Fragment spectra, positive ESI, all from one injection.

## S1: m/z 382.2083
(85.0291, 3) / (88.1127, 4) / (146.0813, 6) "C6H12NO3+" / (176.0920, 5) "C7H14NO4+" / (184.1334, 10) "C10H18NO2+" / (202.1440, 29) "C10H20NO3+" / (214.1439, 4) "C11H20NO3+" / (218.1387, 9) "C10H20NO4+" / (220.1550, 7) "C10H22NO4+" / (231.1463, 5) / (232.1544, 12) "C11H22NO4+" / (244.1546, 8) "C12H22NO4+" / (274.1650, 17) "C13H24NO5+" / (298.1472, 12) / (328.1785, 7) / (346.1870, 52) "C16H28NO7+ (loss of 2 H2O)" / (364.1970, 100) "C16H30NO8+ (loss of H2O)" / (382.2069, 29) "C16H32NO9+ (precursor)"
Interpretation: Likely formula C16H31NO9 ([M+H]+, ion C16H32NO9+). This scan alone may not settle the call. (p = 0.83). RT = 0.5 min

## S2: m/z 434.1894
(112.0397, 3) "C5H6NO2+" / (112.1125, 3) "C7H14N+" / (127.0869, 10) "C6H11N2O+" / (169.0973, 24) "C8H13N2O2+" / (183.1131, 3) "C9H15N2O2+" / (201.0694, 16) / (235.0570, 4) "C8H15N2O2S2+" / (240.1709, 4) "C12H22N3O2+" / (257.1972, 4) "C12H25N4O2+" / (272.1428, 4) "C12H22N3O2S+" / (304.1146, 2) "C12H22N3O2S2+" / (306.1305, 5) "C12H24N3O2S2+" / (323.1570, 11) "C12H27N4O2S2+" / (374.1682, 3) "C15H28N5O2S2+ (loss of C2H4O2)" / (375.1522, 3) "C15H27N4O3S2+ (loss of C2H5NO)" / (392.1787, 5) "C15H30N5O3S2+ (loss of C2H2O)" / (416.1786, 8) "C17H30N5O3S2+ (loss of H2O)" / (434.1893, 100) "C17H32N5O4S2+ (precursor)"
Interpretation: Likely formula C17H31N5O4S2 ([M+H]+, ion C17H32N5O4S2+). Likely class: Carboxylic acids and derivatives. (p = 0.86). RT = 0.5 min

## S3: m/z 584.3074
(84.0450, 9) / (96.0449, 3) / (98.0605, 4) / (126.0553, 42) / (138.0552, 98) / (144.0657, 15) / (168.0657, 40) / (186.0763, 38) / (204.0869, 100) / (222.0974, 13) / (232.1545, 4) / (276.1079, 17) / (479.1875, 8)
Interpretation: Ranked ion formulas (unconfirmed): C29H46NO11+ (score 0.73, explains 96%). If C29H46NO11+: peaks explained: 276.1079 C11H18NO7+, 222.0974 C8H16NO6+, 204.0869 C8H14NO5+, 186.0763 C8H12NO4+, 168.0657 C8H10NO3+. RT = 0.5 min

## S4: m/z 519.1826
(138.0552, 3) "C7H8NO2+" / (148.0370, 1) "C6H7NNaO2+" / (202.1438, 2) "C10H20NO3+" / (208.0585, 3) "C8H11NNaO4+" / (220.1546, 2) "C10H22NO4+" / (226.0689, 22) "C8H13NNaO5+" / (232.1545, 6) "C11H22NO4+" / (233.1577, 2) / (244.0794, 15) "C8H15NNaO6+" / (250.1655, 3) "C11H24NO5+" / (298.0897, 2) "C11H17NNaO7+" / (316.1005, 20) "C11H19NNaO8+" / (346.1111, 5) "C12H21NNaO9+" / (411.1378, 2) "C16H24N2NaO9+" / (429.1485, 13) "C16H26N2NaO10+ (loss of C3H6O3)" / (447.1592, 29) "C16H28N2NaO11+ (loss of C3H4O2)" / (501.1697, 4) "C19H30N2NaO12+ (loss of H2O)" / (519.1804, 100) "C19H32N2NaO13+ (precursor)"
Interpretation: [M+Na]+ of C19H32N2O13, probably (NAG)(NAM)-None, CC(=O)NC1C(OC2C(CO)OC(O)C(NC(C)=O)C2OC(C)C(=O)O)OC(CO)C(O)C1O. Likely class: Organooxygen compounds. (p = 0.74). RT = 0.5 min.
Chance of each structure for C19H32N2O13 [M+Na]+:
- (NAG)(NAM)-None, CC(=O)NC1C(OC2C(CO)OC(O)C(NC(C)=O)C2OC(C)C(=O)O)OC(CO)C(O)C1O (0.74)
- CC(=O)NC(C=O)C(OC(C)C(=O)O)C(OC1OC(CO)C(O)C(O)C1NC(C)=O)C(O)CO (0.10)
- beta-MurNAc-(1->4)-GlcpNAc, CC(=O)NC1C(O)OC(CO)C(OC2OC(CO)C(O)C(OC(C)C(=O)O)C2NC(C)=O)C1O (0.03)
- not listed (0.13)

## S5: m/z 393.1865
(81.0342, 4) "C5H5O+" / (86.0971, 16) "C5H12N+" / (88.1128, 5) "C5H14N+" / (96.0450, 13) "C5H6NO+" / (148.0607, 4) / (164.1072, 48) "C10H14NO+" / (166.1229, 8) "C10H16NO+" / (182.1178, 6) "C10H16NO2+" / (200.1284, 36) "C10H18NO3+" / (218.1387, 4) "C10H20NO4+" / (226.0711, 10) / (261.1448, 4) "C11H21N2O5+" / (271.1289, 3) / (293.1498, 4) / (339.1552, 100) "C16H23N2O6+ (loss of 3 H2O)" / (357.1660, 17) "C16H25N2O7+ (loss of 2 H2O)" / (375.1769, 9) "C16H27N2O8+ (loss of H2O)"
Interpretation: Ion formula probably C16H29N2O9+. (p = 0.59). RT = 0.6 min.
Chance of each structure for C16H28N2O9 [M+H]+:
- CC(C)CC(NCC1(O)OCC(O)C1O)C(=O)NC(CCC(=O)O)C(=O)O (in silico) (0.12)
- not listed (0.88)

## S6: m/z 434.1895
(112.0397, 3) "C5H6NO2+" / (112.1125, 3) "C7H14N+" / (127.0869, 10) "C6H11N2O+" / (169.0973, 25) "C8H13N2O2+" / (183.1129, 3) "C9H15N2O2+" / (201.0694, 16) / (235.0571, 4) "C8H15N2O2S2+" / (240.1707, 4) "C12H22N3O2+" / (257.1975, 4) "C12H25N4O2+" / (272.1428, 4) "C12H22N3O2S+" / (305.0847, 3) / (306.1303, 5) "C12H24N3O2S2+" / (323.1571, 12) "C12H27N4O2S2+" / (374.1683, 4) "C15H28N5O2S2+ (loss of C2H4O2)" / (392.1788, 5) "C15H30N5O3S2+ (loss of C2H2O)" / (416.1786, 8) "C17H30N5O3S2+ (loss of H2O)" / (417.1633, 3) "C17H29N4O4S2+ (loss of NH3)" / (434.1894, 100) "C17H32N5O4S2+ (precursor)"
Interpretation: Likely formula C17H31N5O4S2 ([M+H]+, ion C17H32N5O4S2+). (p = 0.85). RT = 0.6 min

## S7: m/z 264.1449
(86.0971, 10) "C5H12N+" / (96.0449, 13) "C5H6NO+" / (100.1126, 4) / (131.0579, 6) / (166.1228, 23) "C10H16NO+ (loss of CH6O5)" / (182.1177, 8) "C10H16NO2+ (loss of CH6O4)" / (200.1283, 53) "C10H18NO3+ (loss of CH2O2 + H2O)" / (218.1389, 14) "C10H20NO4+ (loss of CH2O2)" / (228.1233, 73) "C11H18NO4+ (loss of 2 H2O)" / (246.1338, 100) "C11H20NO5+ (loss of H2O)" / (264.1445, 58) "C11H22NO6+ (precursor)"
Interpretation: Tentatively 3,4,5,6-tetrahydroxy-N-(3-methylbutyl)oxane-2-carboxamide, CC(C)CCNC(=O)C1OC(O)C(O)C(O)C1O or a related isomer (C11H21NO6, [M+H]+). Likely class: Organooxygen compounds. (p = 0.55). RT = 0.6 min.
Chance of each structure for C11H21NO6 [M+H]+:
- 3,4,5,6-tetrahydroxy-N-(3-methylbutyl)oxane-2-carboxamide, CC(C)CCNC(=O)C1OC(O)C(O)C(O)C1O (0.55)
- 3,4,5,6-tetrahydroxy-N-pentyloxane-2-carboxamide, CCCCCNC(=O)C1OC(O)C(O)C(O)C1O (0.15)
- not listed (0.30)

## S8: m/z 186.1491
(84.0451, 29) "C4H6NO+" / (85.0291, 7) "C4H5O2+" / (86.0607, 9) "C4H8NO+" / (86.0971, 8) "C5H12N+" / (97.0290, 5) "C5H5O2+ (loss of C5H15N)" / (98.0606, 15) "C5H8NO+ (loss of C5H12O)" / (112.0762, 9) "C6H10NO+ (loss of C4H10O)" / (114.0554, 8) "C5H8NO2+ (loss of C5H12)" / (126.0553, 61) / (126.1280, 6) "C8H16N+ (loss of C2H4O2)" / (130.0865, 14) "C6H12NO2+ (loss of C4H8)" / (138.0552, 8) / (140.0708, 9) / (142.1229, 28) "C8H16NO+ (loss of C2H4O)" / (144.0657, 12) / (154.1228, 7) "C9H16NO+ (loss of CH4O)" / (168.1385, 12) "C10H18NO+ (loss of H2O)" / (186.1491, 100) "C10H20NO2+ (precursor)"
Interpretation: The ion is C10H20NO2+. (p = 0.97). RT = 0.6 min

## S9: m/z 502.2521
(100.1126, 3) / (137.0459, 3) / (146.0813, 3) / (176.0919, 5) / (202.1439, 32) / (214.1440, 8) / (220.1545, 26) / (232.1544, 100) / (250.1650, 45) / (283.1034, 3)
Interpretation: Ranked ion formulas (unconfirmed): C20H40NO13+ (score 0.10, explains 96%). RT = 0.6 min

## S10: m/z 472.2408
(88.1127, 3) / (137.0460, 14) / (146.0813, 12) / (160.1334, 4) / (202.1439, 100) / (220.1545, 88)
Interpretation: Fragments with one fitting formula: 146.0813 C6H12NO3+, 137.0460 C5H5N4O+. Ranked ion formulas (unconfirmed): C20H34N5O8+ (score 0.24, explains 97%); C19H38NO12+ (score 0.19, explains 88%). RT = 0.6 min

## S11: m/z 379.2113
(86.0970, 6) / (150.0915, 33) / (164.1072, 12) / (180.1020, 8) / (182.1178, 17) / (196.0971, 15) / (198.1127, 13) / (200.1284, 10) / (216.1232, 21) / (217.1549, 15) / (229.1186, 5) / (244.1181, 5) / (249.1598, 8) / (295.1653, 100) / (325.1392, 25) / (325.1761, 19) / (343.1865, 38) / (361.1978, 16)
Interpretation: Fragments with one fitting formula: 164.1072 C10H14NO+, 150.0915 C9H12NO+, 86.0970 C5H12N+. RT = 0.6 min

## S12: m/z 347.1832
(84.0815, 10) "C5H10N+" / (86.0971, 41) "C5H12N+" / (116.0711, 17) "C5H10NO2+" / (138.0552, 24) "C7H8NO2+" / (150.0916, 42) "C9H12NO+" / (168.1021, 14) "C9H14NO2+" / (171.1493, 15) "C9H19N2O+" / (172.1530, 20) / (186.1127, 90) "C9H16NO3+" / (198.1128, 13) "C10H16NO3+" / (200.1389, 27) / (204.1233, 19) "C9H18NO4+" / (228.1345, 10) / (281.1500, 11) "C14H21N2O4+ (loss of CH6O3)" / (293.1498, 100) "C15H21N2O4+ (loss of 3 H2O)" / (311.1604, 63) "C15H23N2O5+ (loss of 2 H2O)" / (329.1714, 25) "C15H25N2O6+ (loss of H2O)" / (347.1832, 24) "C15H27N2O7+ (precursor)"
Interpretation: Likely formula C15H26N2O7 ([M+H]+, ion C15H27N2O7+). (p = 0.72). RT = 0.7 min

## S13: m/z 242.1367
(95.0110, 20) "C3H4NaO2+" / (110.0945, 4) / (113.0214, 100) "C3H6NaO3+" / (121.0653, 4) "C8H9O+" / (152.1049, 27) "C7H15NNaO+ (loss of C3H6O3)" / (182.1155, 11) "C8H17NNaO2+ (loss of C2H4O2)" / (206.1155, 10) / (224.0912, 3) / (242.1373, 11) "C10H21NNaO4+ (precursor)"
Interpretation: Likely formula C10H21NO4 ([M+Na]+, ion C10H21NNaO4+). (p = 0.87). RT = 0.7 min

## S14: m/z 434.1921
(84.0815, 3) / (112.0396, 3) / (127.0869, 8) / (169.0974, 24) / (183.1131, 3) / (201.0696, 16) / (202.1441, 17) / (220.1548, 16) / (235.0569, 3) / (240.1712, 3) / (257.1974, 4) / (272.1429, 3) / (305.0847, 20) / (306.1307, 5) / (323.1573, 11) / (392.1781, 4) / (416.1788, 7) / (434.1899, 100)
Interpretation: Fragments with one fitting formula: 169.0974 C8H13N2O2+, 127.0869 C6H11N2O+, 112.0396 C5H6NO2+, 84.0815 C5H10N+. RT = 0.7 min

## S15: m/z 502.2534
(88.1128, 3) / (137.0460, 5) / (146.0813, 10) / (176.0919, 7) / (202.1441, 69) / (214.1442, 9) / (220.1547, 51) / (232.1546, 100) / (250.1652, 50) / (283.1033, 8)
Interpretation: Fragments with one fitting formula: 146.0813 C6H12NO3+, 137.0460 C5H5N4O+. RT = 0.7 min

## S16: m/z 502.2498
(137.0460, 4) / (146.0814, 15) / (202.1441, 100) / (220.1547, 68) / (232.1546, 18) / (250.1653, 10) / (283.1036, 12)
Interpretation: Ranked ion formulas (unconfirmed): C20H40NO13+ (score 0.82, explains 93%). If right, neutral C20H36O13, [M+NH4]+. If C20H40NO13+: peaks explained: 283.1036 C10H19O9+, 250.1653 C11H24NO5+, 232.1546 C11H22NO4+, 220.1547 C10H22NO4+, 202.1441 C10H20NO3+. RT = 0.8 min

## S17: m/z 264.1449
(81.0342, 7) "C5H5O+" / (88.1127, 3) / (96.0450, 5) "C5H6NO+" / (97.0290, 7) "C5H5O2+" / (110.0605, 4) / (130.1229, 4) / (158.0450, 6) / (166.1228, 24) "C10H16NO+ (loss of CH6O5)" / (172.0606, 6) / (190.0712, 12) "C7H12NO5+ (loss of C4H10O)" / (228.1233, 79) "C11H18NO4+ (loss of 2 H2O)" / (246.1338, 100) "C11H20NO5+ (loss of H2O)" / (264.1444, 80) "C11H22NO6+ (precursor)"
Interpretation: Tentatively 3,4,5,6-tetrahydroxy-N-(3-methylbutyl)oxane-2-carboxamide, CC(C)CCNC(=O)C1OC(O)C(O)C(O)C1O or a related isomer (C11H21NO6, [M+H]+). (p = 0.58). RT = 0.8 min.
Chance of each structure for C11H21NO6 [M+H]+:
- 3,4,5,6-tetrahydroxy-N-(3-methylbutyl)oxane-2-carboxamide, CC(C)CCNC(=O)C1OC(O)C(O)C(O)C1O (0.58)
- 3,4,5,6-tetrahydroxy-N-pentyloxane-2-carboxamide, CCCCCNC(=O)C1OC(O)C(O)C(O)C1O (0.15)
- not listed (0.27)

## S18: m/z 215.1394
(116.0710, 100) "C5H10NO2+ (loss of C5H9NO)" / (198.0763, 12) / (215.1393, 12) "C10H19N2O3+ (precursor)"
Interpretation: Likely formula C10H18N2O3 ([M+H]+, ion C10H19N2O3+). (p = 0.88). RT = 0.8 min.
Chance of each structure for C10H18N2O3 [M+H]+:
- Valylproline, CC(C)C(N)C(=O)N1CCCC1C(=O)O (0.37)
- not listed (0.63)

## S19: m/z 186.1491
(84.0451, 25) "C4H6NO+" / (85.0291, 7) "C4H5O2+" / (86.0607, 11) "C4H8NO+" / (86.0971, 8) "C5H12N+" / (97.0290, 5) "C5H5O2+ (loss of C5H15N)" / (98.0606, 11) "C5H8NO+ (loss of C5H12O)" / (100.0763, 5) "C5H10NO+ (loss of C5H10O)" / (112.0761, 5) "C6H10NO+ (loss of C4H10O)" / (114.0554, 7) "C5H8NO2+ (loss of C5H12)" / (126.0553, 53) / (130.0865, 12) "C6H12NO2+ (loss of C4H8)" / (138.0552, 7) / (140.0708, 8) / (142.1228, 26) "C8H16NO+ (loss of C2H4O)" / (144.0657, 13) / (168.0656, 5) / (168.1385, 9) "C10H18NO+ (loss of H2O)" / (186.1490, 100) "C10H20NO2+ (precursor)"
Interpretation: The ion is C10H20NO2+. (p = 0.97). RT = 0.8 min

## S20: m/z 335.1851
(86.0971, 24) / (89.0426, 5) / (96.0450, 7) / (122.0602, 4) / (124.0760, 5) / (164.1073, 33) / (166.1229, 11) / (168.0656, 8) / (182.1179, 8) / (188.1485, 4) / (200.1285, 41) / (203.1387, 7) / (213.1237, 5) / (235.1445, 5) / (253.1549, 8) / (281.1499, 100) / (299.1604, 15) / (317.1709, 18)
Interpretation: Fragments with one fitting formula: 166.1229 C10H16NO+, 164.1073 C10H14NO+, 124.0760 C7H10NO+, 96.0450 C5H6NO+, 86.0971 C5H12N+. Often a marker: 86.0971 (leucine or isoleucine immonium); isomers are possible. RT = 0.9 min

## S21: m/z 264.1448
(81.0342, 4) / (97.0290, 8) "C5H5O2+" / (130.1230, 3) / (158.0450, 6) / (166.1228, 6) "C10H16NO+ (loss of CH6O5)" / (172.0607, 10) / (190.0712, 18) "C7H12NO5+ (loss of C4H10O)" / (228.1234, 57) "C11H18NO4+ (loss of 2 H2O)" / (246.1339, 100) "C11H20NO5+ (loss of H2O)" / (264.1445, 59) "C11H22NO6+ (precursor)"
Interpretation: Tentatively 3,4,5,6-tetrahydroxy-N-(3-methylbutyl)oxane-2-carboxamide, CC(C)CCNC(=O)C1OC(O)C(O)C(O)C1O or a related isomer (C11H21NO6, [M+H]+). (p = 0.58). RT = 0.9 min.
Chance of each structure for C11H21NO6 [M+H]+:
- 3,4,5,6-tetrahydroxy-N-(3-methylbutyl)oxane-2-carboxamide, CC(C)CCNC(=O)C1OC(O)C(O)C(O)C1O (0.58)
- 3,4,5,6-tetrahydroxy-N-pentyloxane-2-carboxamide, CCCCCNC(=O)C1OC(O)C(O)C(O)C1O (0.15)
- not listed (0.27)

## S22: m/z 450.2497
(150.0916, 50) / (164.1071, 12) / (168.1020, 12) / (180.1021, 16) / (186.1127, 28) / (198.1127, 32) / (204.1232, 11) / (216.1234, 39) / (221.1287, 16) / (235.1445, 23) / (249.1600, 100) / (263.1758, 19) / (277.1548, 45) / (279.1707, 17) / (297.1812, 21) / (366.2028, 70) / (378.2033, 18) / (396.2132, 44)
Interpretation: Fragments with one fitting formula: 150.0916 C9H12NO+. RT = 0.9 min

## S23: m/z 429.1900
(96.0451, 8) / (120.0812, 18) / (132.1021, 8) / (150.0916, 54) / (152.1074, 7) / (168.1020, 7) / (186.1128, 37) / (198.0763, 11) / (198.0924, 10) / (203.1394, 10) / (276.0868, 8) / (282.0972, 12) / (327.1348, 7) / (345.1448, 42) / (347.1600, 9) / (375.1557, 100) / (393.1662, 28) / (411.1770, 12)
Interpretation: Fragments with one fitting formula: 152.1074 C9H14NO+, 150.0916 C9H12NO+, 132.1021 C6H14NO2+, 120.0812 C8H10N+, 96.0451 C5H6NO+. Often a marker: 120.0812 (phenylalanine immonium); isomers are possible. RT = 0.9 min

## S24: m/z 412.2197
(85.0291, 14) "C4H5O2+" / (88.1127, 14) "C5H14N+" / (97.0290, 5) "C5H5O2+" / (100.1127, 3) / (127.0393, 6) "C6H7O3+" / (145.0498, 4) / (166.1229, 6) "C10H16NO+" / (176.0921, 9) "C7H14NO4+" / (214.1440, 20) "C11H20NO3+" / (232.1546, 100) "C11H22NO4+" / (250.1652, 4) "C11H24NO5+" / (376.1974, 15) "C17H30NO8+ (loss of 2 H2O)" / (394.2077, 65) "C17H32NO9+ (loss of H2O)" / (412.2177, 11) "C17H34NO10+ (precursor)"
Interpretation: Ion formula probably C17H34NO10+. (p = 0.56). RT = 0.9 min

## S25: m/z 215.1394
(116.0710, 100) "C5H10NO2+ (loss of C5H9NO)" / (198.0764, 17) / (215.1394, 12) "C10H19N2O3+ (precursor)"
Interpretation: Likely formula C10H18N2O3 ([M+H]+, ion C10H19N2O3+). (p = 0.85). RT = 0.9 min

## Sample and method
Organism or sample type: Mus musculus
Mass spectrometer: Q Exactive
Preparation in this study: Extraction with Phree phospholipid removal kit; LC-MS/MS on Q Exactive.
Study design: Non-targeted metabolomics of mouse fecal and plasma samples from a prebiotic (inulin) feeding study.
Run details: material: feces; treatment: inulin prebiotic; extract: Phree phospholipid removal kit
Title: Plasma and Fecal Samples
